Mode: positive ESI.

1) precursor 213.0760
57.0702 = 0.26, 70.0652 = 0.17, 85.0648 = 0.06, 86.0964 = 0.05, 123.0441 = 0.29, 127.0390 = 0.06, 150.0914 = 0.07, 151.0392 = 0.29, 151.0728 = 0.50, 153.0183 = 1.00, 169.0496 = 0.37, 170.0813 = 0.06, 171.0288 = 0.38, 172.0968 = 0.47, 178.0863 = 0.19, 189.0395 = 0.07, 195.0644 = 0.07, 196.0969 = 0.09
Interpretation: Neutral losses: C3H6 to 171.0288. Fragments with one fitting formula: 171.0288 C7H7O5+, 169.0496 C8H9O4+, 150.0914 C9H12NO+, 127.0390 C6H7O3+, 123.0441 C7H7O2+, 85.0648 C5H9O+, 70.0652 C4H8N+, 57.0702 C4H9+. No confident formula. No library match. Elutes at 79 s.

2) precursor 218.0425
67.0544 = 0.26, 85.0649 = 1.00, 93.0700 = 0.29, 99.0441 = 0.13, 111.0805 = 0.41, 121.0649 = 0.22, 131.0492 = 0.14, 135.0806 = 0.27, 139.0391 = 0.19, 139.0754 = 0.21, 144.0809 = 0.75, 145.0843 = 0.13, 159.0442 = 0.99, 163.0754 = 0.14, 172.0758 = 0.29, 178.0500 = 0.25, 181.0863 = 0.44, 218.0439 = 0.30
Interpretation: Tentative composition C9H9NNaO4+. A better scan would help confirm this. Elutes at 80 s.

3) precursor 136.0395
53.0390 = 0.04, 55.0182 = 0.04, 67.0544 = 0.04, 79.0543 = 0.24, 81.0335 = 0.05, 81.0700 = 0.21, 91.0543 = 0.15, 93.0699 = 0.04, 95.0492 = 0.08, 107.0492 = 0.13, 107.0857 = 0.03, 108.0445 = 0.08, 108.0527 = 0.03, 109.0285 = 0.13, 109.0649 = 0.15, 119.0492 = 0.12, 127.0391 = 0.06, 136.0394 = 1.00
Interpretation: Ion formula C7H6NO2+; adduct and structure open. Elutes at 81 s.

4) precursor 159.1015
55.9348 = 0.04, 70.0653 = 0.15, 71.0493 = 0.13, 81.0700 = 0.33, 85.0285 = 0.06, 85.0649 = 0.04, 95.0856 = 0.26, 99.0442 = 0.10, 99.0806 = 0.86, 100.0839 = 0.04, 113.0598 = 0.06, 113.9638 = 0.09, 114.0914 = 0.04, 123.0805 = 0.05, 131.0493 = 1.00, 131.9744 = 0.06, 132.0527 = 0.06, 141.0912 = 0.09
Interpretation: Neutral losses: C2H4O2 to 99.0806, CH2O2 + H2O to 95.0856. Fragments with one fitting formula: 141.0912 C8H13O2+, 113.0598 C6H9O2+, 99.0806 C6H11O+, 99.0442 C5H7O2+, 95.0856 C7H11+, 85.0285 C4H5O2+, 81.0700 C6H9+, 71.0493 C4H7O+. No confident formula. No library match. Elutes at 82 s.

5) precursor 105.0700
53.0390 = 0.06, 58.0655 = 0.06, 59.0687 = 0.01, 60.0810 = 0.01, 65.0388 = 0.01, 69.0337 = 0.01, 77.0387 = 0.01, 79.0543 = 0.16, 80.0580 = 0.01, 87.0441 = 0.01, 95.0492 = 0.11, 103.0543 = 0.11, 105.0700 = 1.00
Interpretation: Ion formula C8H9+; adduct and structure open. Elutes at 83 s.

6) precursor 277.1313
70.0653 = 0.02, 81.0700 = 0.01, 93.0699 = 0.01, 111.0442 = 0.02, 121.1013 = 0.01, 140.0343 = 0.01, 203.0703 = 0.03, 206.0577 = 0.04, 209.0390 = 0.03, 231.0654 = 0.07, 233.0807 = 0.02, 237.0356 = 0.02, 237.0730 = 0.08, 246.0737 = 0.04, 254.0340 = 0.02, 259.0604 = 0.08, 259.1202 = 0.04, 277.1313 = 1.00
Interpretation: Reads as metal adduct ion. Elutes at 84 s.

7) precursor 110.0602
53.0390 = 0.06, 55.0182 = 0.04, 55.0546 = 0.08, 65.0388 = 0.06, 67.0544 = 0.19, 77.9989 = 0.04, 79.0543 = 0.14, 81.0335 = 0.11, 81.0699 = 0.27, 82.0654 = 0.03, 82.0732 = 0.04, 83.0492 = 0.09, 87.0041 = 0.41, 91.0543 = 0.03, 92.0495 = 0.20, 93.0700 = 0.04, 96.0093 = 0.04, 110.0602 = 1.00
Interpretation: C6H8NO+; most likely C6H7NO as [M+H]+. No structure assigned. Elutes at 85 s.

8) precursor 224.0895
84.0445 = 0.25 <C4H6NO+>, 92.0471 = 1.00 <C4H7NNa+>, 110.0579 = 0.15 <C4H9NNaO+>, 113.0597 = 0.19 <C6H9O2+>, 113.9638 = 0.14, 120.0445 = 0.46 <C7H6NO+>, 137.0211 = 0.44 <C5H6NaO3+ (C4H9NO lost)>, 138.0551 = 0.47 <C7H8NO2+ (C2H7NaO2 lost)>, 141.9587 = 0.14, 146.0237 = 0.73, 149.0234 = 0.25, 149.0598 = 0.15 <C9H9O2+ (H6NNaO2 lost)>, 159.9691 = 0.21, 162.0550 = 0.34, 164.0343 = 0.60, 205.0856 = 0.14, 206.0449 = 0.29, 224.0887 = 0.79 <C9H15NNaO4+ (precursor)>
Interpretation: Tentative composition C9H15NNaO4+. Another ion of the same compound would help confirm this. Elutes at 86 s.

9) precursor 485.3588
62.0604 = 0.01, 81.0700 = 0.02, 84.0808 = 0.03, 102.0915 = 1.00 <C5H12NO+>, 103.0949 = 0.03, 123.1169 = 0.08 <C9H15+>, 128.1070 = 0.06 <C7H14NO+>, 184.1698 = 0.06 <C11H22NO+>, 302.1964 = 0.13 <C15H28NO5+>, 303.1985 = 0.01, 364.0293 = 0.01, 380.0232 = 0.01, 383.0810 = 0.02, 399.0766 = 0.02, 424.3082 = 0.01, 427.0719 = 0.01, 445.0862 = 0.02, 485.3587 = 0.64 <C26H49N2O6+ (precursor)>
Interpretation: [M+H]+ of C26H48N2O6, probably CC1(C)CC(OC(=O)CCC(=O)OC2CC(C)(C)N(CCO)C(C)(C)C2)CC(C)(C)N1CCO. Class: Piperidines. Elutes at 86 s.
Ranked candidates for C26H48N2O6 [M+H]+: CC1(C)CC(OC(=O)CCC(=O)OC2CC(C)(C)N(CCO)C(C)(C)C2)CC(C)(C)N1CCO, p=0.72 | CCON1C(C)(C)CC(OC(=O)CCC(=O)OC2CC(C)(C)N(OCC)C(C)(C)C2)CC1(C)C, p=0.04 | not listed, p=0.24

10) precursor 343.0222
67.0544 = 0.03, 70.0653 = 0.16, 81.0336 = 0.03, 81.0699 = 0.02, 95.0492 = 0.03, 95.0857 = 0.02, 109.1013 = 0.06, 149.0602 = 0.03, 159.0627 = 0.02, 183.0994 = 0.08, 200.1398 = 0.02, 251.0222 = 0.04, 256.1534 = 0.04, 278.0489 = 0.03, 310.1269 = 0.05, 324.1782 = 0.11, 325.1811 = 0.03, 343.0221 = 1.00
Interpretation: Fragments with one fitting formula: 109.1013 C8H13+, 95.0857 C7H11+, 95.0492 C6H7O+, 81.0699 C6H9+, 81.0336 C5H5O+, 70.0653 C4H8N+, 67.0544 C5H7+. No confident formula. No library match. Elutes at 86 s.

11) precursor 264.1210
55.0546 = 0.04 <C4H7+>, 67.0544 = 0.05 <C5H7+>, 70.0653 = 0.07 <C4H8N+>, 81.0700 = 0.10 <C6H9+>, 91.0542 = 0.04 <C7H7+>, 95.0856 = 0.10 <C7H11+>, 99.0441 = 0.09 <C5H7O2+>, 109.1013 = 0.07 <C8H13+>, 120.0809 = 0.22 <C8H10N+>, 121.1012 = 0.03 <C9H13+>, 133.1014 = 0.04 <C10H13+>, 147.1169 = 0.06 <C11H15+>, 149.0598 = 0.05 <C9H9O2+>, 151.0754 = 0.04 <C9H11O2+>, 223.0942 = 0.05 <C10H16NaO4+ (C2H3N lost)>, 245.2264 = 0.07, 251.0229 = 0.11, 264.1208 = 1.00 <C12H19NNaO4+ (precursor)>
Interpretation: Tentative composition C12H19NNaO4+. A better scan would help confirm this. Elutes at 87 s.

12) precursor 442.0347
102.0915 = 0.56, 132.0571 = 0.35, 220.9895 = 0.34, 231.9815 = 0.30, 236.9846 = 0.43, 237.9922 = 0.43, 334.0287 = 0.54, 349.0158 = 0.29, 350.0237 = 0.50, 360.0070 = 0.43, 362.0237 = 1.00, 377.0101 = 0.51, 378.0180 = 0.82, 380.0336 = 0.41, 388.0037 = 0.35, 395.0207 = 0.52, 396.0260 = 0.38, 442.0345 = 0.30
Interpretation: Neutral losses: 3 H2O to 388.0037, CH2O2 + H2O to 378.0180. Fragments with one fitting formula: 102.0915 C5H12NO+. Candidate ion formulas, none certain: C19H12N3O8S+ (score 0.51, explains 95%). The first would be C19H11N3O8S as [M+H]+. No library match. Elutes at 87 s.

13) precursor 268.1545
55.0546 = 0.03, 70.0653 = 0.74 <C4H8N+>, 71.0686 = 0.03, 95.0856 = 0.04 <C7H11+>, 136.0619 = 0.11, 166.1227 = 0.13 <C10H16NO+>, 181.0857 = 0.03 <C10H13O3+ (C4H9NO lost)>, 184.1334 = 0.09 <C10H18NO2+ (C4H4O2 lost)>, 199.0974 = 0.03, 205.0811 = 0.18, 206.0838 = 0.03, 223.0279 = 0.03, 237.1072 = 0.03, 245.0479 = 0.02, 250.1054 = 0.03, 250.1430 = 0.02, 251.1181 = 0.09, 268.1548 = 1.00 <C14H22NO4+ (precursor)>
Interpretation: Tentative composition C14H22NO4+. Elutes at 87 s.

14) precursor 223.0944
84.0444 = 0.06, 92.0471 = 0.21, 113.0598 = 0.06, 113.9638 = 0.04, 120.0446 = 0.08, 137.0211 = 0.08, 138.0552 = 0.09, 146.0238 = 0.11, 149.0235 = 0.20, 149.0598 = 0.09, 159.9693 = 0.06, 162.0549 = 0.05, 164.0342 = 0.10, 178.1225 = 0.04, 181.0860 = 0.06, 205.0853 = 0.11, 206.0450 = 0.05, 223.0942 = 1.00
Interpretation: Fragments with one fitting formula: 113.0598 C6H9O2+, 84.0444 C4H6NO+. No confident formula. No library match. Elutes at 88 s.

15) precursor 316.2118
62.0603 = 0.04 <C2H8NO+>, 70.0653 = 0.03 <C4H8N+>, 81.0700 = 0.05 <C6H9+>, 84.0809 = 0.04 <C5H10N+>, 85.0648 = 0.04 <C5H9O+>, 102.0915 = 0.51 <C5H12NO+>, 115.0389 = 0.04 <C5H7O3+>, 116.1071 = 0.12 <C6H14NO+>, 123.1169 = 0.17 <C9H15+>, 159.0653 = 0.09 <C7H11O4+>, 176.0919 = 0.14 <C7H14NO4+>, 216.1232 = 0.48 <C10H18NO4+>, 217.1265 = 0.03, 256.9927 = 0.05, 275.0036 = 0.03, 287.0350 = 0.05, 299.0355 = 0.05, 316.2118 = 1.00 <C16H30NO5+ (precursor)>
Interpretation: Tentatively COC(=O)CCC(=O)OCCN1C(C)(C)CC(O)CC1(C)C (C16H29NO5, [M+H]+). Class: Fatty Acyls. Elutes at 89 s.
Ranked candidates for C16H29NO5 [M+H]+: COC(=O)CCC(=O)OCCN1C(C)(C)CC(O)CC1(C)C, p=0.59 | C=C(CC(=O)OC)OOCCN1C(C)(C)CC(O)CC1(C)C, p=0.07 | COC(=O)CCC(=O)OCCN1C(C)(C)CCC(O)C1(C)C, p=0.05 | not listed, p=0.29

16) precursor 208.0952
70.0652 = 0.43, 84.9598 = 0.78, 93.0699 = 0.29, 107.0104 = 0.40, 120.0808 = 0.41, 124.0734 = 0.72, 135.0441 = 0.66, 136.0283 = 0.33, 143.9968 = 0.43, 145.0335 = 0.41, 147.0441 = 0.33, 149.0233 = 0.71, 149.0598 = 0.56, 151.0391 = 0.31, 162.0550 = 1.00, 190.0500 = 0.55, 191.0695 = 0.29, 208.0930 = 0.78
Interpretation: Neutral losses: NH3 to 191.0695. Fragments with one fitting formula: 120.0808 C8H10N+, 93.0699 C7H9+, 70.0652 C4H8N+. No confident formula. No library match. Elutes at 90 s.

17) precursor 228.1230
70.0652 = 1.00 <C4H8N+>, 71.0492 = 0.04 <C4H7O+>, 71.0685 = 0.04, 85.0284 = 0.03, 96.0444 = 0.13 <C5H6NO+>, 99.0442 = 0.05 <C5H7O2+>, 113.0598 = 0.05 <C6H9O2+>, 151.0728 = 0.37, 159.0652 = 0.06 <C7H11O4+ (C4H7N lost)>, 164.1071 = 0.18 <C10H14NO+ (CH2O2 + H2O lost)>, 165.0885 = 0.45, 166.0929 = 0.04, 183.1495 = 0.03, 192.1020 = 0.09 <C11H14NO2+ (2 H2O lost)>, 195.0992 = 0.09, 210.1126 = 0.34 <C11H16NO3+ (H2O lost)>, 211.1443 = 0.08, 228.1232 = 0.54 <C11H18NO4+ (precursor)>
Interpretation: C11H18NO4+; most likely C11H17NO4 as [M+H]+. No structure assigned. Elutes at 93 s.

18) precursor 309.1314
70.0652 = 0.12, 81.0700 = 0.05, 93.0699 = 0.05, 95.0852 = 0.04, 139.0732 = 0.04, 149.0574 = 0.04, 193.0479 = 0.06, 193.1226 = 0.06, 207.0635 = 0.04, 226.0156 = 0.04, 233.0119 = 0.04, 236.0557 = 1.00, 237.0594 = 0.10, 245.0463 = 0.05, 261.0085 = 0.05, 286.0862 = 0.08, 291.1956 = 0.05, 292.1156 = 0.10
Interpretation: Fragments with one fitting formula: 81.0700 C6H9+, 70.0652 C4H8N+. No confident formula. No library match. Elutes at 93 s.

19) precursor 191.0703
68.9972 = 0.03 <C3HO2+>, 116.9661 = 0.02, 121.0285 = 0.31 <C7H5O2+ (C4H6O lost)>, 122.0318 = 0.02, 131.0857 = 0.01, 135.0203 = 0.03, 139.9822 = 0.03, 146.0602 = 0.03, 147.0299 = 0.01, 149.0231 = 0.01 <C8H5O3+ (C3H6 lost)>, 151.0392 = 0.01, 162.0550 = 0.01, 163.0390 = 0.03 <C9H7O3+ (C2H4 lost)>, 167.9771 = 0.07, 173.0235 = 0.05, 174.0550 = 0.13, 174.1488 = 0.02, 191.0702 = 1.00 <C11H11O3+ (precursor)>
Interpretation: Tentative composition C11H11O3+. Elutes at 95 s.

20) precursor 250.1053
57.0702 = 0.02 <C4H9+>, 70.0653 = 0.33 <C4H8N+>, 81.0700 = 0.03 <C6H9+>, 85.0648 = 0.03 <C5H9O+>, 99.0442 = 0.03 <C5H7O2+>, 116.1071 = 0.04 <C6H14NO+>, 123.1169 = 0.03 <C9H15+>, 125.0210 = 0.11 <C4H6NaO3+>, 150.0548 = 0.04 <C8H8NO2+>, 191.0700 = 0.03 <C11H11O3+ (H6NNaO lost)>, 200.1464 = 0.08, 202.1078 = 0.02 <C9H16NO4+ (C2HNa lost)>, 205.0854 = 0.03, 208.0949 = 0.03 <C9H15NNaO3+ (C2H2O lost)>, 232.0958 = 0.03, 233.0814 = 0.04, 233.1287 = 0.26, 250.1052 = 1.00 <C11H17NNaO4+ (precursor)>
Interpretation: C11H17NNaO4+; most likely C11H17NO4 as [M+Na]+. No structure assigned. Another ion of the same compound would help confirm this. Elutes at 96 s.

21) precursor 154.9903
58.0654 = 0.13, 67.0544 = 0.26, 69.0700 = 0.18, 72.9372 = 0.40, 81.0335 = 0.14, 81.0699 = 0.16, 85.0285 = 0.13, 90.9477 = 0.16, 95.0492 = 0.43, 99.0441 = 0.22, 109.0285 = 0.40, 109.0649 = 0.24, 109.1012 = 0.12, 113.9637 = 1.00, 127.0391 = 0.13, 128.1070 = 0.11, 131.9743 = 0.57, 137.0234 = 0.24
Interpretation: Probably not a sample metabolite as such: iron adduct ion, FeC4H7N2O+. A better scan would help confirm this. Elutes at 97 s.

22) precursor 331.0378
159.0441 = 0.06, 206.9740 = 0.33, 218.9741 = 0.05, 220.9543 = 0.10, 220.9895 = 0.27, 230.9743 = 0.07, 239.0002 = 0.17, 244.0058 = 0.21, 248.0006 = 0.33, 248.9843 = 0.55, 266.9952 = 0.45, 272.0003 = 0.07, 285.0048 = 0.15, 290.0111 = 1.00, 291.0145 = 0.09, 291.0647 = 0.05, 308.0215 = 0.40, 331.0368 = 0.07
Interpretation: Reads as metal adduct ion. Elutes at 97 s.

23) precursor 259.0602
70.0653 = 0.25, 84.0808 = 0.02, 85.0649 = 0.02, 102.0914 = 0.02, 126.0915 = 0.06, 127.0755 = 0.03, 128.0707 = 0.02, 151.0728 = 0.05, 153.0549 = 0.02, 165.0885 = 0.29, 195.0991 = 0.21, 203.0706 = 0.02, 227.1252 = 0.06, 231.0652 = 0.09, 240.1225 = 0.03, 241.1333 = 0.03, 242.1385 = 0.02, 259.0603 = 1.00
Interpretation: Neutral losses: CO to 231.0652. Fragments with one fitting formula: 153.0549 C8H9O3+, 128.0707 C6H10NO2+, 126.0915 C7H12NO+, 102.0914 C5H12NO+, 84.0808 C5H10N+, 70.0653 C4H8N+. No confident formula. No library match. Elutes at 97 s.

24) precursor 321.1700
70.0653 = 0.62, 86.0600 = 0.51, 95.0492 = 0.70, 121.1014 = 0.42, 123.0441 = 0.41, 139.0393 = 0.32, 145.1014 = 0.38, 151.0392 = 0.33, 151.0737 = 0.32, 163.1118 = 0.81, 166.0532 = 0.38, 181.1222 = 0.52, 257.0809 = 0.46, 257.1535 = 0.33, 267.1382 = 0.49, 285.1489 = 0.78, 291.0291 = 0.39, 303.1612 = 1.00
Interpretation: Neutral losses: 2 H2O to 285.1489, 3 H2O to 267.1382, CH2O2 + H2O to 257.1535. Fragments with one fitting formula: 163.1118 C11H15O+, 145.1014 C11H13+, 139.0393 C7H7O3+, 123.0441 C7H7O2+, 121.1014 C9H13+, 95.0492 C6H7O+, 86.0600 C4H8NO+, 70.0653 C4H8N+. No confident formula. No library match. Elutes at 97 s.

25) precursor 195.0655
83.0492 = 0.24 <C5H7O+>, 85.0285 = 0.16 <C4H5O2+>, 95.0492 = 0.18 <C6H7O+>, 97.0285 = 0.15 <C5H5O2+ (C5H6O2 lost)>, 109.0649 = 0.22 <C7H9O+ (C3H2O3 lost)>, 111.0805 = 0.14 <C7H11O+ (C3O3 lost)>, 113.0234 = 0.20 <C5H5O3+ (C5H6O lost)>, 125.0234 = 0.51 <C6H5O3+ (C4H6O lost)>, 125.0598 = 0.33 <C7H9O2+ (C3H2O2 lost)>, 137.0598 = 0.43 <C8H9O2+ (C2H2O2 lost)>, 139.0391 = 0.39 <C7H7O3+ (C3H4O lost)>, 139.0754 = 0.26 <C8H11O2+ (C2O2 lost)>, 142.0500 = 0.43, 151.0755 = 0.27 <C9H11O2+ (CO2 lost)>, 153.0910 = 1.00, 179.0703 = 0.14, 180.1020 = 0.30, 181.0860 = 0.52
Interpretation: C10H11O4+; most likely C10H10O4 as [M+H]+. No structure assigned. Elutes at 98 s.

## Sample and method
Study organism: Alternaria
Mass spectrometer: Q Exactive
Study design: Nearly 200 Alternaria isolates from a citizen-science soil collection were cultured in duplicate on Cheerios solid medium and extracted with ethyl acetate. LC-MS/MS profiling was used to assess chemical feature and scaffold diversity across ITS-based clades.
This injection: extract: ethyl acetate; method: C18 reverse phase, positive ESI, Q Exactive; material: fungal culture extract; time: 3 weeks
Project: Chemical and Genetic Fungal Diversity
Tags: LCMS, ALTERNARIA
MassIVE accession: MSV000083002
